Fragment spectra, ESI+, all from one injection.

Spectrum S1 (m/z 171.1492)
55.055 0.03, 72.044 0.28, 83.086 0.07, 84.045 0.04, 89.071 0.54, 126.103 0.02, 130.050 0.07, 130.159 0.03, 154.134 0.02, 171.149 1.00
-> Ion C9H19N2O+, likely [M+H]+ of C9H18N2O; structure open. Retention 11.3 min.
Chance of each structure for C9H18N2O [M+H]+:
- 3-Cyclohexyl-1,1-dimethylurea, CN(C)C(=O)NC1CCCCC1 (0.24)
- none of these (0.76)
Fragment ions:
- 55.055 C4H7+
- 72.044 C3H6NO+
- 83.086 C6H11+
- 84.045 C4H6NO+
- 89.071 C3H9N2O+
- 171.149 precursor

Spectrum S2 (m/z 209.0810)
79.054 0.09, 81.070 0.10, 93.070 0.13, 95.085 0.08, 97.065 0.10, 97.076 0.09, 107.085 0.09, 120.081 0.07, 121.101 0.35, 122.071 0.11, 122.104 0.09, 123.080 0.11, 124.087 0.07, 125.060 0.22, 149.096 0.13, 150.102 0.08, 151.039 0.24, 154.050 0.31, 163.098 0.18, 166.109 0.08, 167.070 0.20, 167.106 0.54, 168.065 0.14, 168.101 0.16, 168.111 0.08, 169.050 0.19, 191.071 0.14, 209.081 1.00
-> Mass differences fit H2O to 191.071, C2H2O to 167.070, C3H2O3 to 123.080. Low-mass fragments fit 169.050 C8H9O4+, 168.065 C8H10NO3+, 167.070 C9H11O3+, 154.050 C7H8NO3+, 149.096 C10H13O+, 125.060 C7H9O2+, 123.080 C8H11O+, 107.085 C8H11+, 97.076 C5H9N2+, 97.065 C6H9O+, 95.085 C7H11+, 93.070 C7H9+, 81.070 C6H9+, 79.054 C6H7+. No confident formula. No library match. Retention 11.3 min.

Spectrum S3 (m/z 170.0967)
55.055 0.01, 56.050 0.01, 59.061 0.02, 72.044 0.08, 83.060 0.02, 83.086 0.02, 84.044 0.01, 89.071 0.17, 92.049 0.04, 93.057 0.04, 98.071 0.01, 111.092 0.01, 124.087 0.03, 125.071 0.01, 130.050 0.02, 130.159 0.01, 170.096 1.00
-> Best ion formula, uncertain: C12H12N+. Retention 11.4 min.

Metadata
Species: Alternaria
MS platform: Q Exactive
Preparation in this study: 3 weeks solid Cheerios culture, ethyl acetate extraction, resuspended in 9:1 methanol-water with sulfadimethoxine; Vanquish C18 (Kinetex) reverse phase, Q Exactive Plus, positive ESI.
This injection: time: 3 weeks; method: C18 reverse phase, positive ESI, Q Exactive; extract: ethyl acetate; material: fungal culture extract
Title: Chemical and Genetic Fungal Diversity
Keywords: LCMS, ALTERNARIA
MassIVE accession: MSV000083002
